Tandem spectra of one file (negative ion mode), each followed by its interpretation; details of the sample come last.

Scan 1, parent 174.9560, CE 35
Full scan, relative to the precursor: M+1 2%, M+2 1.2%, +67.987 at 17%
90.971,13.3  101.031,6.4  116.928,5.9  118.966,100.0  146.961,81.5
Likely calcium adduct ion: CaC3H3O6-. Observed at 3.5 min.

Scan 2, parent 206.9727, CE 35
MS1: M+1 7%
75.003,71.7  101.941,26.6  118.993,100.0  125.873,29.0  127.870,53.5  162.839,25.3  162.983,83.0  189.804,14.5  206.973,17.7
Reads as inorganic or metal-containing ion. Observed at 3.6 min.

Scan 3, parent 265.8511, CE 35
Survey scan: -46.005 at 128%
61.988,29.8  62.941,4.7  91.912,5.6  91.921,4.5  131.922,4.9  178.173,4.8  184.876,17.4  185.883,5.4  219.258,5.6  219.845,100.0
Reads as inorganic or metal-containing ion. Observed at 3.6 min.

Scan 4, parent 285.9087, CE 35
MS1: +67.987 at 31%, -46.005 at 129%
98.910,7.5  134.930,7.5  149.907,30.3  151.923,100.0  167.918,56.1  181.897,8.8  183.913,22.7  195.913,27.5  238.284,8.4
Reads as inorganic or metal-containing ion. Observed at 3.5 min.

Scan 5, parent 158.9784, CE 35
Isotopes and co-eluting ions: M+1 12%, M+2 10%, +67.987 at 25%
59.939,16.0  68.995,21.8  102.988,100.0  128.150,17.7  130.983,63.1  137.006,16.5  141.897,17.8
Likely magnesium adduct ion: MgC3H3O6-. A better scan would help confirm this. Observed at 3.6 min.

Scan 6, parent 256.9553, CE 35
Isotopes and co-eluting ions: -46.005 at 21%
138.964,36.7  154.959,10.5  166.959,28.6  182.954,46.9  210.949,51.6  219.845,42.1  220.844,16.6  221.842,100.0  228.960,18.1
Reads as inorganic or metal-containing ion. Observed at 3.6 min.

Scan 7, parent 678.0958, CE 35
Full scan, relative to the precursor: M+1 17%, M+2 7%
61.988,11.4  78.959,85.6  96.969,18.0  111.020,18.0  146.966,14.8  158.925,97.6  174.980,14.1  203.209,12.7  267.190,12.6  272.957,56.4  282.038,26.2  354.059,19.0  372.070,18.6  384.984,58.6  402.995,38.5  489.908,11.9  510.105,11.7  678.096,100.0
The ion is C20H30N3O19P2-. Observed at 3.6 min.
Peak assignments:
- 678.096 C20H30N3O19P2- precursor
- 372.070 C11H19NO11P-
- 354.059 C11H17NO10P-
- 282.038 C8H13NO8P-
- 174.980 C5H4O5P-
- 111.020 C4H3N2O2-
- 96.969 H2O4P-
- 78.959 O3P-

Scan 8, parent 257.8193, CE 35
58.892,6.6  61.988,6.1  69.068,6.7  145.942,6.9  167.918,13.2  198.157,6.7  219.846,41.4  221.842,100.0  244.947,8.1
Reads as inorganic or metal-containing ion. Observed at 3.5 min.

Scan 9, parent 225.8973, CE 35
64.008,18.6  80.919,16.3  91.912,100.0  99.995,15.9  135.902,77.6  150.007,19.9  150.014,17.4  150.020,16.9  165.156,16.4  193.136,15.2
Reads as inorganic or metal-containing ion. A better scan would help confirm this. Observed at 3.6 min.

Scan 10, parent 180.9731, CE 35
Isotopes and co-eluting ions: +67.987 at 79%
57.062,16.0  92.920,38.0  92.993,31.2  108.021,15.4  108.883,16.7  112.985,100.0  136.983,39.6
Reads as inorganic or metal-containing ion. Observed at 3.6 min.

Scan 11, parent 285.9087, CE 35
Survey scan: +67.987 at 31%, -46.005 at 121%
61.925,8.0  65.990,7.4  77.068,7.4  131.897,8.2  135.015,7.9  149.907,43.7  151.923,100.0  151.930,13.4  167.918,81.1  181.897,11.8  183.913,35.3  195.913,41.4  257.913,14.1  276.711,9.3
Reads as inorganic or metal-containing ion. Observed at 3.6 min.

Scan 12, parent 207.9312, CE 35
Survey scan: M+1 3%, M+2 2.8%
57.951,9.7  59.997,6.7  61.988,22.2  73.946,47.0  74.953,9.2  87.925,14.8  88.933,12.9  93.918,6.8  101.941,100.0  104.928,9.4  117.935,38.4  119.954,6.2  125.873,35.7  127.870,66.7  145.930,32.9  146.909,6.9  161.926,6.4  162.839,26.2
Reads as inorganic or metal-containing ion. Observed at 3.5 min.

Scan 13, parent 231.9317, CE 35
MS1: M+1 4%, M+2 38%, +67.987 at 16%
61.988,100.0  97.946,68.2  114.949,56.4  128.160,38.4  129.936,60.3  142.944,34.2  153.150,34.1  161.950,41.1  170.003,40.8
Reads as inorganic or metal-containing ion. Observed at 3.5 min.

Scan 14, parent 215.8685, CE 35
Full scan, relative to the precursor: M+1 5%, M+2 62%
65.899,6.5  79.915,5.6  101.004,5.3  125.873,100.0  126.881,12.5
Reads as inorganic or metal-containing ion. Observed at 3.6 min.

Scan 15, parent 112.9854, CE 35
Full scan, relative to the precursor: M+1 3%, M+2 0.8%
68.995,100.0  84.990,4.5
[M-H]- of C2HF3O2, probably Trifluoroacetic acid, O=C(O)C(F)(F)F. A better scan would help confirm this. Observed at 3.5 min.
Peak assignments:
- 84.990 CF3O- (CO lost)
- 68.995 CF3- (CO2 lost)
Candidates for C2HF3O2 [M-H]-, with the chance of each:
- Trifluoroacetic acid, O=C(O)C(F)(F)F: 0.77
- other: 0.23

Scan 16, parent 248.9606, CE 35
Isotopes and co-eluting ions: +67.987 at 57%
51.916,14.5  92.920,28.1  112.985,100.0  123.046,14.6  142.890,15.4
Reads as inorganic or metal-containing ion. Observed at 3.5 min.

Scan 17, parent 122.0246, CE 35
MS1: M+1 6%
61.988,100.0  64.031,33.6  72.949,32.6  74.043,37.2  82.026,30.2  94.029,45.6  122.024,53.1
Tentative composition C6H4NO2-. A better scan would help confirm this. Much of the strong signal is not assigned to this ion. Observed at 3.5 min.

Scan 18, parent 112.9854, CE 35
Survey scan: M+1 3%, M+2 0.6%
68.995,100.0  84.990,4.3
[M-H]- of C2HF3O2, probably Trifluoroacetic acid, O=C(O)C(F)(F)F. A better scan would help confirm this. Observed at 3.6 min.
Peak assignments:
- 84.990 CF3O- (CO lost)
- 68.995 CF3- (CO2 lost)
Candidates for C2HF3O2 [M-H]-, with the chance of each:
- Trifluoroacetic acid, O=C(O)C(F)(F)F: 0.76
- other: 0.24

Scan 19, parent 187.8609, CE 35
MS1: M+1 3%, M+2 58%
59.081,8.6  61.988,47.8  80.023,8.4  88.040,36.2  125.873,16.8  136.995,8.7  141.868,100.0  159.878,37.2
Reads as inorganic or metal-containing ion. Observed at 3.5 min.

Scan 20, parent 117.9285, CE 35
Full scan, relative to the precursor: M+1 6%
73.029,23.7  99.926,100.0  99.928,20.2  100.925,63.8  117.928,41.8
Reads as inorganic or metal-containing ion. Observed at 3.5 min.

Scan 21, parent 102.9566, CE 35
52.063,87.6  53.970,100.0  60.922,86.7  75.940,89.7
Reads as inorganic or metal-containing ion. Observed at 3.5 min.

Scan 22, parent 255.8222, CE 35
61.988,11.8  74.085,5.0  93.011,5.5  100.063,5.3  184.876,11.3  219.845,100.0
Reads as inorganic or metal-containing ion. A better scan would help confirm this. Observed at 3.6 min.

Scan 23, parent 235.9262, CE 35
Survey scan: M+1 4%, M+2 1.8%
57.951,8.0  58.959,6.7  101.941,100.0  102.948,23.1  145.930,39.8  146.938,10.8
Reads as inorganic or metal-containing ion. Observed at 3.5 min.

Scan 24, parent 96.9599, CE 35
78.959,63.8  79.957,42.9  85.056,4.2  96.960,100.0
Reads as inorganic or metal-containing ion. A better scan would help confirm this. Observed at 3.6 min.

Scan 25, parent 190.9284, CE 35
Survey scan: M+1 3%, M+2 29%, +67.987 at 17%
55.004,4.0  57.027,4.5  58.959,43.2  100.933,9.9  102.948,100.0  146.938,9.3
Reads as inorganic or metal-containing ion. Observed at 3.5 min.

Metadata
Sample origin: Vibrio cholerae
MS platform: Thermo Fusion Orbitrap
Strain: N16961 background
Method: rp neg
Material: bacterial cells
Sample: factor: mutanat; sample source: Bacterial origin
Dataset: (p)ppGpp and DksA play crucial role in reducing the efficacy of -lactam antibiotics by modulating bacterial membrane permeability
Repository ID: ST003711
